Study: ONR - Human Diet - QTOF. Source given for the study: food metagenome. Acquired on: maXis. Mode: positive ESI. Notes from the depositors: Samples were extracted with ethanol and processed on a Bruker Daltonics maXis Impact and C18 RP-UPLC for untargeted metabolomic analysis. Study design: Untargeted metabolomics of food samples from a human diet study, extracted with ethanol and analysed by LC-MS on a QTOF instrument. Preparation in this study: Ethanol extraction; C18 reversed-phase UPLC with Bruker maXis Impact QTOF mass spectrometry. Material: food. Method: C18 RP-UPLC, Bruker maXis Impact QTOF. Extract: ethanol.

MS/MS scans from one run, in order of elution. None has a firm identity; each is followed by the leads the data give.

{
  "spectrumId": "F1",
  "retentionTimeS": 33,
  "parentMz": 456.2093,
  "msms": {"438.2061": 6, "281.0660": 7, "277.1485": 8, "276.1456": [55, "C12H22NO6+"], "276.1136": 10, "275.1109": 100, "273.0990": 8, "258.1349": [32, "C12H20NO5+"], "231.1455": 6, "230.1385": [24, "C11H20NO4+"], "212.1321": 7, "132.1022": [7, "C6H14NO2+"], "127.0417": 6, "99.0455": 9}
}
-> Ion C18H34NO12+, likely [M+H]+ of C18H33NO12; structure open. A better scan would help confirm this.
Chance of each structure for C18H33NO12 [M+H]+: CC(C)CC(NCC1(O)OCC(O)C(OC2OC(CO)C(O)C(O)C2O)C1O)C(=O)O: 0.19; CC(C)CC(NCC1(O)OC(CO)C(OC2OC(CO)C(O)C(O)C2O)C1O)C(=O)O: 0.11; something else: 0.70

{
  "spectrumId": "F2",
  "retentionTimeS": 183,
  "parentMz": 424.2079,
  "msms": {"366.1142": 5, "365.1012": 7, "277.1502": 6, "261.1446": [11, "C11H21N2O5+"], "261.0255": 7, "249.1639": [25, "C19H21+"], "247.0414": 7, "201.0098": 5, "137.0807": 8, "136.0764": [100, "C8H10NO+"], "130.0473": 7, "119.0503": [7, "C8H7O+"], "91.0548": [7, "C7H7+"], "86.0956": 22}
}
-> Ion formula probably C20H30N3O7+. The call may need more than this one scan.

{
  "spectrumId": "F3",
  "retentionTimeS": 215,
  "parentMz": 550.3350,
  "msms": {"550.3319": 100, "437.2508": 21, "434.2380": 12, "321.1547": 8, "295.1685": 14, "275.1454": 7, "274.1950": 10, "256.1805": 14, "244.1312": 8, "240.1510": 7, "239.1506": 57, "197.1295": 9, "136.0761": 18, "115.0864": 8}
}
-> Fragments with one fitting formula: 136.0761 C8H10NO+, 115.0864 C5H11N2O+.

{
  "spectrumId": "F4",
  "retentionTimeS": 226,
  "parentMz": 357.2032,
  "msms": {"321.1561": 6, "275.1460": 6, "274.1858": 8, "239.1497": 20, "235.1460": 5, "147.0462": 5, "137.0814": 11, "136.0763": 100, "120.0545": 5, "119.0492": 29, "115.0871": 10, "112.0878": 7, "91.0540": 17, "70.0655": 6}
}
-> Fragments with one fitting formula: 136.0763 C8H10NO+, 115.0871 C5H11N2O+, 91.0540 C7H7+, 70.0655 C4H8N+. Tentative formulas, best first: C18H33N2OS2+, score 0.20; C17H29N2O6+, score 0.08.

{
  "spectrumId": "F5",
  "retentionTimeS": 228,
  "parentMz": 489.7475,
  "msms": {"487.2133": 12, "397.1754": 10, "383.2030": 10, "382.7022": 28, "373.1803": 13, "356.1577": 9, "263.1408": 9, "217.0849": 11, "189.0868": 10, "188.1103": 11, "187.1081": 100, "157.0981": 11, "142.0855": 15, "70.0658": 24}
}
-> Fragments with one fitting formula: 157.0981 C7H13N2O2+, 70.0658 C4H8N+.

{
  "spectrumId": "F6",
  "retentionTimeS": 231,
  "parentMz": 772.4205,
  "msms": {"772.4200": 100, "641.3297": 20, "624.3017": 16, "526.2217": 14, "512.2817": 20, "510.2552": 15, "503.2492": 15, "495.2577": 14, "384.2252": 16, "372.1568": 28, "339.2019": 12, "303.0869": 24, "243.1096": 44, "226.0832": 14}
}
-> No annotation.

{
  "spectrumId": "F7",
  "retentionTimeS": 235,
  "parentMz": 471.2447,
  "msms": {"312.1567": [20, "C14H22N3O5+"], "294.1456": [25, "C14H20N3O4+"], "241.0821": [100, "C10H13N2O5+"], "231.1704": [77, "C11H23N2O3+"], "213.0878": [56, "C9H13N2O4+"], "201.1237": [28, "C9H17N2O3+"], "195.0779": [43, "C9H11N2O3+"], "183.1114": 23, "167.0814": [51, "C8H11N2O2+"], "132.1019": [54, "C6H14NO2+"], "129.0665": [24, "C5H9N2O2+"], "86.0977": 40, "84.0441": [45, "C4H6NO+"], "72.0818": [85, "C4H10N+"]}
}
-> Ion formula probably C21H35N4O8+. This ion alone may not settle the call.

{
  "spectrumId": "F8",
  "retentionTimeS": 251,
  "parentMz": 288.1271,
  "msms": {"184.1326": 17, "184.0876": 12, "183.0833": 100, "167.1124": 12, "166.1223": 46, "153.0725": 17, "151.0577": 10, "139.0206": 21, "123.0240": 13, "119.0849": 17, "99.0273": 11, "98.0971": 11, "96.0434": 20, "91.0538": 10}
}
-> Fragments with one fitting formula: 98.0971 C6H12N+.

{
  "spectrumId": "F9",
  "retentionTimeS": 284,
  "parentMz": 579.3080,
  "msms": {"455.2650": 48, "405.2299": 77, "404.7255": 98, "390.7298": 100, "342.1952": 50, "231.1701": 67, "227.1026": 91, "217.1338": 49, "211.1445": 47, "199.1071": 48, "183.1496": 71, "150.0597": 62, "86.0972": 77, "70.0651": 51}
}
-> Fragments with one fitting formula: 86.0972 C5H12N+, 70.0651 C4H8N+.

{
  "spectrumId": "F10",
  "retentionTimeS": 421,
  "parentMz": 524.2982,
  "msms": {"387.2899": 8, "352.2813": 5, "341.3027": 4, "340.2929": 23, "339.2894": [100, "C21H39O3+"], "185.0748": 5, "184.0736": [20, "C5H15NO4P+"], "155.0102": [6, "C3H8O5P+"], "149.1319": 4, "135.1174": [6, "C10H15+"], "121.0992": 4, "111.1166": [5, "C8H15+"], "109.1007": [7, "C8H13+"], "104.1079": [7, "C5H14NO+"]}
}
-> A weak lead: LPS 18:1, C24H46NO9P, [M+H]+.

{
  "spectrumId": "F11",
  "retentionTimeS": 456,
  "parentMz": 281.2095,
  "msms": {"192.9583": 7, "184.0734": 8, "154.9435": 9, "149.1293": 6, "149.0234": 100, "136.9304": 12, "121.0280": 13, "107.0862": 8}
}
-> Fragments with one fitting formula: 149.1293 C6H17N2O2+.

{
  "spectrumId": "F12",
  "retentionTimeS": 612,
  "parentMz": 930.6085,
  "msms": {"750.5468": [4, "C43H77NO7P+"], "625.5157": 3, "624.5102": 7, "623.5017": [8, "C34H72O7P+"], "609.5283": 3, "529.3101": 3, "528.3074": 11, "389.3006": 8, "388.2936": 30, "387.2905": [100, "C25H39O3+"], "364.2610": [6, "C18H39NO4P+"], "335.2608": 3, "313.2742": [5, "C19H37O3+"], "188.0923": 3}
}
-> Likely the lipid PI 40:5 (C49H85O13P, [M+NH4]+).

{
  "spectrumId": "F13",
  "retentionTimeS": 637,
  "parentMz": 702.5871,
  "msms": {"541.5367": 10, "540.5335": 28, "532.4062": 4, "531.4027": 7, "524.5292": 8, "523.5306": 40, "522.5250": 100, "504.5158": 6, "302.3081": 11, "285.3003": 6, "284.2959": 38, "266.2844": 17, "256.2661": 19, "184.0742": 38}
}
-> Neutral losses: C6H10O5 to 540.5335, C6H12O6 to 522.5250.

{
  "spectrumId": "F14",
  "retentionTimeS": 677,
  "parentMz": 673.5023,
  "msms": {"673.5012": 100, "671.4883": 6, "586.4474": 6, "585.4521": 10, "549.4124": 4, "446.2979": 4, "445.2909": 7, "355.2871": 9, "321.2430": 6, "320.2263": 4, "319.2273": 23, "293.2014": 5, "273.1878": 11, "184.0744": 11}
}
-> Unassigned.

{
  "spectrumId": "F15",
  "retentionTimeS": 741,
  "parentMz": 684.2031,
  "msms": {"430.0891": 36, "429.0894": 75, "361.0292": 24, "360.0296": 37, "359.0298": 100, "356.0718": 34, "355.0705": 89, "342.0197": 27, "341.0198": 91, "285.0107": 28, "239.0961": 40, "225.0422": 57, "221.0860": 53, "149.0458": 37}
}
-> Fragments with one fitting formula: 149.0458 C6H5N4O+.

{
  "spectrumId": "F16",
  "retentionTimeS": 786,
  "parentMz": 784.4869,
  "msms": {"784.4872": [100, "C43H72NNaO8P+ (precursor)"], "744.4644": 7, "743.4626": [14, "C41H69NaO8P+ loss of C2H3N"], "647.4985": 9, "646.4861": 11, "645.4843": 30, "623.5061": [8, "C41H67O4+"], "528.2449": 6, "463.2249": [7, "C25H36O6P+"], "185.9898": 5, "184.0734": 32, "167.9796": 10, "164.0088": [20, "C2H8NNaO4P+"], "120.9667": 10}
}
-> Ion formula probably C43H72NNaO8P+.

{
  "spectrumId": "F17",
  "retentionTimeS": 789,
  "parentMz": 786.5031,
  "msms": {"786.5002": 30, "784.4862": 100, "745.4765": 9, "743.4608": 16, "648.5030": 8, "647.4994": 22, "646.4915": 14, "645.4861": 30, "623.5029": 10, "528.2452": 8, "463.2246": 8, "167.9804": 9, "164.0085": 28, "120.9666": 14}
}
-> Ion formula probably C43H74NNaO8P+. A better scan would help confirm this.
